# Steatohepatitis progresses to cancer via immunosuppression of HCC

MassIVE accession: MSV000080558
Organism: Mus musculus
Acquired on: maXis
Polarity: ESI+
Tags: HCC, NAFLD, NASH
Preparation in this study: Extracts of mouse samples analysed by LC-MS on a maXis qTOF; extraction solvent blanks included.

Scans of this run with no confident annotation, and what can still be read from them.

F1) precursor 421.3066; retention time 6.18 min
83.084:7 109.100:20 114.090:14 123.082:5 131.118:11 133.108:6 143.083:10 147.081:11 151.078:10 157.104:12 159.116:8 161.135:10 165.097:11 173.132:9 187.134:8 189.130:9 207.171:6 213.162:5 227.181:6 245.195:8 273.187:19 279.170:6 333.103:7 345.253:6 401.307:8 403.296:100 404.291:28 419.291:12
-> Best ion formula, uncertain: C24H41N2O4+. Confidence 0.87.
Assigned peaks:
403.296 = C24H39N2O3+ (loss of H2O)
345.253 = C21H33N2O2+ (loss of C3H8O2)
279.170 = C15H23N2O3+
273.187 = C18H25O2+
227.181 = C17H23+
213.162 = C11H21N2O2+
207.171 = C9H23N2O3+
187.134 = C10H19O3+
173.132 = C13H17+
159.116 = C12H15+
147.081 = C10H11O+
143.083 = C6H11N2O2+
131.118 = C6H15N2O+
123.082 = C8H11O+
109.100 = C8H13+

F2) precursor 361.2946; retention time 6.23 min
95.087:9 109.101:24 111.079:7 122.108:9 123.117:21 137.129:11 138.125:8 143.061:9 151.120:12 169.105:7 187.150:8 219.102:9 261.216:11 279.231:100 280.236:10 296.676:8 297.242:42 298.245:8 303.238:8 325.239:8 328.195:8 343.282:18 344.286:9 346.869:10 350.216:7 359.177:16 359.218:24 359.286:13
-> Best ion formula, uncertain: C20H41O5+. Confidence 0.83.
Assigned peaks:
297.242 = C18H33O3+ (loss of C2H8O2)
279.231 = C18H31O2+ (loss of C2H10O3)
187.150 = C14H19+
123.117 = C9H15+
109.101 = C8H13+
Candidates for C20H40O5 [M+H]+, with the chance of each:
12-ethoxy-9,13-dihydroxyoctadecanoic acid, CCCCCC(O)C(CCC(O)CCCCCCCC(=O)O)OCC, p=0.17
ethyl 9,10,18-trihydroxyoctadecanoate, CCOC(=O)CCCCCCCC(O)C(O)CCCCCCCCO, p=0.15
ethyl 2,2,3-trihydroxyoctadecanoate, CCCCCCCCCCCCCCCC(O)C(O)(O)C(=O)OCC, p=0.05
methyl 10,18-dihydroxy-9-methoxyoctadecanoate, COC(=O)CCCCCCCC(OC)C(O)CCCCCCCCO, p=0.03
none of these, p=0.60

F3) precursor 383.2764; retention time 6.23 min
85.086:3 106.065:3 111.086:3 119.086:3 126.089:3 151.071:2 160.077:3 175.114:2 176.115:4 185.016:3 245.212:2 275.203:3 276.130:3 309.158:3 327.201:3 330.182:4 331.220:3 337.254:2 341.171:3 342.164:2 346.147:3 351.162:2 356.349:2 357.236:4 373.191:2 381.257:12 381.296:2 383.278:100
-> Best ion formula, uncertain: C20H40NaO5+. Another ion of the same compound would help confirm this.

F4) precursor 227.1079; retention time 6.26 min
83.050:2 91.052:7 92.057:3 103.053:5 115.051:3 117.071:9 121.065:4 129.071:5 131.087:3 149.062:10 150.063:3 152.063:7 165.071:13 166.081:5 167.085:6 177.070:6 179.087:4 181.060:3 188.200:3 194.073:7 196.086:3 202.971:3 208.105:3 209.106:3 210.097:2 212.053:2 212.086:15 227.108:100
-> Best ion formula, uncertain: C15H15O2+.

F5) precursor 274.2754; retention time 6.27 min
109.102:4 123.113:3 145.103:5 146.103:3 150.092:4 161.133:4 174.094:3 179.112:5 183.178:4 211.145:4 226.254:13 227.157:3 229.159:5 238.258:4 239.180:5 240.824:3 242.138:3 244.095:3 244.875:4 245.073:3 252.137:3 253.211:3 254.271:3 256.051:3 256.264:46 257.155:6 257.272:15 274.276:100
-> Best ion formula, uncertain: C16H36NO2+. Confidence 0.82.
Assigned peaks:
274.276 = precursor
256.264 = C16H34NO+ (loss of H2O)
226.254 = C15H32N+ (loss of CH4O2)
109.102 = C8H13+

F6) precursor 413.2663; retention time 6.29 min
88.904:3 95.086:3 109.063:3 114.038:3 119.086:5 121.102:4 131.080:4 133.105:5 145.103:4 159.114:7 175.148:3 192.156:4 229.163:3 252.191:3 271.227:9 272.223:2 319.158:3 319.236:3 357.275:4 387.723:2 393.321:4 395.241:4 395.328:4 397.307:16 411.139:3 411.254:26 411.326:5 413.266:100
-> Best ion formula, uncertain: C24H38NaO4+.

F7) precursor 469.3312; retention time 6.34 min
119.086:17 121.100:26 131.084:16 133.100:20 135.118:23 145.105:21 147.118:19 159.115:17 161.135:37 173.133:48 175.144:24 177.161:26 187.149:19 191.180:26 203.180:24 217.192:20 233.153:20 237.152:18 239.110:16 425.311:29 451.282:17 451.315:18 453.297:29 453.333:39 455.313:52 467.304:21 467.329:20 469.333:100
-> The ion is C30H45O4+.

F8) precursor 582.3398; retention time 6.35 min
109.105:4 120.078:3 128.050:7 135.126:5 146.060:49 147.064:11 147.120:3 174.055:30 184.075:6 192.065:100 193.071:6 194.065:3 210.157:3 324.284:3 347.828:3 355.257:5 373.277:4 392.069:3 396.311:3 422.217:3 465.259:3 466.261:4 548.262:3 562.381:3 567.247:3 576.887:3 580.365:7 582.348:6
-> Best ion formula, uncertain: C34H48NO7+. Confidence 0.51.
Assigned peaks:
582.348 = precursor
192.065 = C10H10NO3+
184.075 = C12H10NO+
174.055 = C10H8NO2+
146.060 = C9H8NO+
128.050 = C9H6N+

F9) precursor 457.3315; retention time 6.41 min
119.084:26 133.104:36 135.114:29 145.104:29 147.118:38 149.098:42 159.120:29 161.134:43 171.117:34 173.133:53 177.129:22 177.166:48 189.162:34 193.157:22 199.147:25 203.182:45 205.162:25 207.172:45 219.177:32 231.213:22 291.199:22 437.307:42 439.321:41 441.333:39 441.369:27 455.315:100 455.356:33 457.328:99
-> Losses from the precursor: H2O to 439.321. Fragments with one fitting formula: 147.118 C11H15+.

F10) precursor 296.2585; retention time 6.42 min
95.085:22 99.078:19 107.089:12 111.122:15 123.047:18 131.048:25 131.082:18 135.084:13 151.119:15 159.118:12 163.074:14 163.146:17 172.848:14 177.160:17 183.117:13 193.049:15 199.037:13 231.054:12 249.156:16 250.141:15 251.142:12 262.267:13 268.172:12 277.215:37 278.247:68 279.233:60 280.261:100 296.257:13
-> The ion is C18H34NO2+. Some main peaks are unassigned, so the spectrum may be mixed.

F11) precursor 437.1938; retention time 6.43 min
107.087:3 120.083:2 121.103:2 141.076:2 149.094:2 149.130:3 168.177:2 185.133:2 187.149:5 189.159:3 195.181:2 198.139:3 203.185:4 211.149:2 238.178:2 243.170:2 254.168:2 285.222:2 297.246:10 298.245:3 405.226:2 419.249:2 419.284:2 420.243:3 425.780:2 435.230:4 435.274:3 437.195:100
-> Best ion formula, uncertain: C24H30NaO6+. This scan alone may not settle the call.

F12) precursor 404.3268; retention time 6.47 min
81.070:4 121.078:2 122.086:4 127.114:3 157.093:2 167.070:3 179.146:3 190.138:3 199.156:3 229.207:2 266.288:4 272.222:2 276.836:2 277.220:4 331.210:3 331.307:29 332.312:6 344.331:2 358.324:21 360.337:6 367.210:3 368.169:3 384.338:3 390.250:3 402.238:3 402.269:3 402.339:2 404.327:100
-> The ion is C24H42N3O2+. This scan alone may not settle the call.

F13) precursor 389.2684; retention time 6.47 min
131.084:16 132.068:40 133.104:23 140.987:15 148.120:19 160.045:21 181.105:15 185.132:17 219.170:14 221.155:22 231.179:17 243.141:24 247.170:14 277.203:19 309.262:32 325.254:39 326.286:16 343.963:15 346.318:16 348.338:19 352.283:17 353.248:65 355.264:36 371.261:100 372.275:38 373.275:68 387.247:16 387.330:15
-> The ion is C24H37O4+.

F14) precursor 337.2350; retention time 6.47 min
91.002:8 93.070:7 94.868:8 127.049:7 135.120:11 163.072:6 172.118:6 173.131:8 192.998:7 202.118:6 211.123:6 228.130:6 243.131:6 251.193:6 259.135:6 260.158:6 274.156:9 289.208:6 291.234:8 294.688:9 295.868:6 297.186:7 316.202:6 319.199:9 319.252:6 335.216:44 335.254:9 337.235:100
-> Fragments with one fitting formula: 93.070 C7H9+.

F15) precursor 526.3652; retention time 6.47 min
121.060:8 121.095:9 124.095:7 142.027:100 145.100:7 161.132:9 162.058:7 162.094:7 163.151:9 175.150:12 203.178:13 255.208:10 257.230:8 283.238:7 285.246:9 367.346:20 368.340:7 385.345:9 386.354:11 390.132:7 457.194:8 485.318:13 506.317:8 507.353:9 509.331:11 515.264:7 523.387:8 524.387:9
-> Best ion formula, uncertain: C29H53NO5P+. This scan alone may not settle the call. Confidence 0.69.
Assigned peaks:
385.345 = C27H45O+
175.150 = C13H19+
161.132 = C12H17+
142.027 = C2H9NO4P+
Candidates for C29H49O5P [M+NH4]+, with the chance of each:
COP(=O)(O)C(=O)OC1CCC2(C)C(=CCC3C2CCC2(C)C(C(C)CCCC(C)C)CCC32)C1, p=0.13
none of these, p=0.87

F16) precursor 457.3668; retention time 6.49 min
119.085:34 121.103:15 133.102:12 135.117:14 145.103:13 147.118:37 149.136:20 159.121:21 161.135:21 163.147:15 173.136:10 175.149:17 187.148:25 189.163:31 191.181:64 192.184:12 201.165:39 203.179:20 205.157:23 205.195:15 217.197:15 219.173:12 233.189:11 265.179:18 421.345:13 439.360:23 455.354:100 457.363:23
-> Likely formula C30H48O3 ([M+H]+, ion C30H49O3+). Likely class: Prenol lipids. Confidence 0.85.
Assigned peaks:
457.363 = precursor
439.360 = C30H47O2+ (loss of H2O)
421.345 = C30H45O+ (loss of 2 H2O)
265.179 = C16H25O3+
233.189 = C16H25O+
219.173 = C15H23O+
217.197 = C16H25+
205.195 = C15H25+
203.179 = C15H23+
201.165 = C15H21+
191.181 = C14H23+
189.163 = C14H21+
187.148 = C14H19+
175.149 = C13H19+
163.147 = C12H19+
147.118 = C11H15+
135.117 = C10H15+
133.102 = C10H13+
119.085 = C9H11+

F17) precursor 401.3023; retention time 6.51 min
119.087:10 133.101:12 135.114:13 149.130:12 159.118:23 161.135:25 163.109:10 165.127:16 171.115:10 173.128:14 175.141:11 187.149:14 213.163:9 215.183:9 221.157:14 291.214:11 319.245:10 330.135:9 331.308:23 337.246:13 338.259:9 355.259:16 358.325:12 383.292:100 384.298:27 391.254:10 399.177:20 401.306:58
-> The ion is C26H41O3+. This scan alone may not settle the call.

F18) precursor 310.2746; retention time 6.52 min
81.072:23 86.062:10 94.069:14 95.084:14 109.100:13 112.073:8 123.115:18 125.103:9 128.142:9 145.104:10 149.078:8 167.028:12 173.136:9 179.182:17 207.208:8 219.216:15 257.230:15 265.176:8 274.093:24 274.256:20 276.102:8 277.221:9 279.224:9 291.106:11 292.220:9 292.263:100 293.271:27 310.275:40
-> The ion is C19H36NO2+.

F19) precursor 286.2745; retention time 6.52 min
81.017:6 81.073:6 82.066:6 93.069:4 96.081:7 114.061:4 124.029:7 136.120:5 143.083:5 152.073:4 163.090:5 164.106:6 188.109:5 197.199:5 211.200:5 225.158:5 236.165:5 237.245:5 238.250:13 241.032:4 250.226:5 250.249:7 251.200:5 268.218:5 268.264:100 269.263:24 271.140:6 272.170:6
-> Likely formula C17H35NO2 ([M+H]+, ion C17H36NO2+). Confidence 0.84.
Assigned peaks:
268.264 = C17H34NO+ (loss of H2O)
96.081 = C6H10N+
93.069 = C7H9+
82.066 = C5H8N+
